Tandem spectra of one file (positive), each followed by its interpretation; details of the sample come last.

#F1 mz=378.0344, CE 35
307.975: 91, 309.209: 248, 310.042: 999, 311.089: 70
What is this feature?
Likely inorganic or metal-containing ion. This scan alone may not settle the call. RT = 47 s

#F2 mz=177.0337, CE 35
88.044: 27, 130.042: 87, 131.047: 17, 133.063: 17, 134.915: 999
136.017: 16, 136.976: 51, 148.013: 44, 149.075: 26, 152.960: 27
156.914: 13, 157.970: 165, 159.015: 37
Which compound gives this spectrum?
Likely inorganic or metal-containing ion. RT = 39 s

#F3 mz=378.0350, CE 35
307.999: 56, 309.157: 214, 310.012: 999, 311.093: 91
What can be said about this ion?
Likely inorganic or metal-containing ion. This scan alone may not settle the call. RT = 32 s

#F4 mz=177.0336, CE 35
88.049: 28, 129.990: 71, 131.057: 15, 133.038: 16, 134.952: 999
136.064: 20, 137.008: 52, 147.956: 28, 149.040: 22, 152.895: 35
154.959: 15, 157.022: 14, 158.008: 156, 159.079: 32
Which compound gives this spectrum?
Likely inorganic or metal-containing ion. RT = 47 s

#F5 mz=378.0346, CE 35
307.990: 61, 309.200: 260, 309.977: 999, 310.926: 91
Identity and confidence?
Likely inorganic or metal-containing ion. RT = 50 s

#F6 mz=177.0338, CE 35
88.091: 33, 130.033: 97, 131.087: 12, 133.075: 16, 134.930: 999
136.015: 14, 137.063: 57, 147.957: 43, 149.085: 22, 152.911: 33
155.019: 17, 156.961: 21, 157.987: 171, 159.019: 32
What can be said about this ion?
Likely inorganic or metal-containing ion. This scan alone may not settle the call. RT = 28 s

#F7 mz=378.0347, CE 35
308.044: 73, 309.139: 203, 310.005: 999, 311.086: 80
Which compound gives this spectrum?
Likely inorganic or metal-containing ion. This scan alone may not settle the call. RT = 33 s

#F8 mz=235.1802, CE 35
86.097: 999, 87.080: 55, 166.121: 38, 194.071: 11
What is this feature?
Ion formula probably C14H23N2O+. RT = 30 s.
Assigned peaks: m/z 87.080 C5H11O+ (loss of C9H12N2); m/z 86.097 C5H12N+ (loss of C9H11NO)

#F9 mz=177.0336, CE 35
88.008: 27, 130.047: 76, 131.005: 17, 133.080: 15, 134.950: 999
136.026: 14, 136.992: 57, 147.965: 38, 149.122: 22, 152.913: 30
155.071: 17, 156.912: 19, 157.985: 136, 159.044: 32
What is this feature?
Likely inorganic or metal-containing ion. This scan alone may not settle the call. RT = 46 s

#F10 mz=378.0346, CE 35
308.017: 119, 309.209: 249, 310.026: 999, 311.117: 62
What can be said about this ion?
Likely inorganic or metal-containing ion. This scan alone may not settle the call. RT = 41 s

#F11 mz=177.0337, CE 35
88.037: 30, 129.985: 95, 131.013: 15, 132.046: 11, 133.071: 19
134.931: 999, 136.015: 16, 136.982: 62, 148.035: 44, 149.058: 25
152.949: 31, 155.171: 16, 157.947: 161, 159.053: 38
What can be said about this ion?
Likely inorganic or metal-containing ion. This scan alone may not settle the call. RT = 43 s

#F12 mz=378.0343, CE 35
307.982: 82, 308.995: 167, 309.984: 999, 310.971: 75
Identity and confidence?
Likely inorganic or metal-containing ion. This scan alone may not settle the call. RT = 45 s

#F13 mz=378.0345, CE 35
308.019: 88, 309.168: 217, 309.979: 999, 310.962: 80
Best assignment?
Likely inorganic or metal-containing ion. RT = 43 s

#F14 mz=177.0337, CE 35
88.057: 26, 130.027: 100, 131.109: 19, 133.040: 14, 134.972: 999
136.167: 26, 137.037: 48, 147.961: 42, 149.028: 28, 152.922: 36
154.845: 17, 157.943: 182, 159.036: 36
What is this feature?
Likely inorganic or metal-containing ion. This scan alone may not settle the call. RT = 42 s

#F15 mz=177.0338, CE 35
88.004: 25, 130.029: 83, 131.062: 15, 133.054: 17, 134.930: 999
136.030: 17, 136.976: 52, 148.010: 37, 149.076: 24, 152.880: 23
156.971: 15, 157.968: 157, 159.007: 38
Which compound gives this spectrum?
Likely inorganic or metal-containing ion. This scan alone may not settle the call. RT = 34 s

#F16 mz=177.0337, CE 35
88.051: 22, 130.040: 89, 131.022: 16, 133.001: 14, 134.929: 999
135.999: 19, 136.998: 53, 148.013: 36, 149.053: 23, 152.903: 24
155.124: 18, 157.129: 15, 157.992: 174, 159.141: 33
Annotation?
Likely inorganic or metal-containing ion. This scan alone may not settle the call. RT = 24 s

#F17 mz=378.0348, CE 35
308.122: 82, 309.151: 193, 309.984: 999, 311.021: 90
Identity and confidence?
Likely inorganic or metal-containing ion. This scan alone may not settle the call. RT = 27 s

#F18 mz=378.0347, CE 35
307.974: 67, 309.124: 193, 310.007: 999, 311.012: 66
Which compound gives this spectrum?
Likely inorganic or metal-containing ion. This scan alone may not settle the call. RT = 39 s

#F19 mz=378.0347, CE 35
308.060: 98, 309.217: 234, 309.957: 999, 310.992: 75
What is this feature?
Likely inorganic or metal-containing ion. This scan alone may not settle the call. RT = 37 s

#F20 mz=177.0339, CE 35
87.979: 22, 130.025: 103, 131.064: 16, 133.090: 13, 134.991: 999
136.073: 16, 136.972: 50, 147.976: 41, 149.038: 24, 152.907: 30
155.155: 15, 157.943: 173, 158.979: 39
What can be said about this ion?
Likely inorganic or metal-containing ion. This scan alone may not settle the call. RT = 32 s

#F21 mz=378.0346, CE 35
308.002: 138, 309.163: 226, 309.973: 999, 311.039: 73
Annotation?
Likely inorganic or metal-containing ion. This scan alone may not settle the call. RT = 30 s

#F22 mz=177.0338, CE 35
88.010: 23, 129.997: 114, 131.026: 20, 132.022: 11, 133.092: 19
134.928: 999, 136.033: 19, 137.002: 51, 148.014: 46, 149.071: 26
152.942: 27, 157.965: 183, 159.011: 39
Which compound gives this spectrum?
Likely inorganic or metal-containing ion. This scan alone may not settle the call. RT = 26 s

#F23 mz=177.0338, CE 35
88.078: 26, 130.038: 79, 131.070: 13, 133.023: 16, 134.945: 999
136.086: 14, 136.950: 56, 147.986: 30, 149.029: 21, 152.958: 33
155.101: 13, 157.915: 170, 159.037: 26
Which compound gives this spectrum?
Likely inorganic or metal-containing ion. This scan alone may not settle the call. RT = 38 s

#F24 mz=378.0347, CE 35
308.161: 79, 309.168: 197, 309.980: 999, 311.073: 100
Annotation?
Likely inorganic or metal-containing ion. This scan alone may not settle the call. RT = 49 s

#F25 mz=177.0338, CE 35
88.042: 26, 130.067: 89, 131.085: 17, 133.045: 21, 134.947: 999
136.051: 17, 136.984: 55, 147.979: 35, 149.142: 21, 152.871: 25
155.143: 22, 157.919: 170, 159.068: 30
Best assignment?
Likely inorganic or metal-containing ion. This scan alone may not settle the call. RT = 36 s

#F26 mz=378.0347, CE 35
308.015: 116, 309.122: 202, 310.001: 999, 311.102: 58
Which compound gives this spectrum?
Likely inorganic or metal-containing ion. This scan alone may not settle the call. RT = 25 s

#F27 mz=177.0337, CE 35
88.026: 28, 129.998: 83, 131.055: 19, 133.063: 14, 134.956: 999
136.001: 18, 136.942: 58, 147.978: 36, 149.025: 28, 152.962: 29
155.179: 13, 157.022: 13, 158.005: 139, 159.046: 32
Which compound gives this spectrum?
Likely inorganic or metal-containing ion. RT = 49 s

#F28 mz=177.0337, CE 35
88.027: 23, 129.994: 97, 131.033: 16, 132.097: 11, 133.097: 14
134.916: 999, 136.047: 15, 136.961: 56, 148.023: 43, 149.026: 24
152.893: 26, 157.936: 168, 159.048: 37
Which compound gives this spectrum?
Likely inorganic or metal-containing ion. This scan alone may not settle the call. RT = 30 s

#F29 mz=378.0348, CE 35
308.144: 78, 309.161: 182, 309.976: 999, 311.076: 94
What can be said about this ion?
Likely inorganic or metal-containing ion. This scan alone may not settle the call. RT = 35 s

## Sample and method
Listed for the study as a whole: Jatropha curcas, blank sample
Instrument: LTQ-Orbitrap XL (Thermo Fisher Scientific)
Sample metadata: tissue: fruit; dev stage: stage 2; isolate: KDRI2022_SE15_JC0002; organism: Jatropha curcas
Data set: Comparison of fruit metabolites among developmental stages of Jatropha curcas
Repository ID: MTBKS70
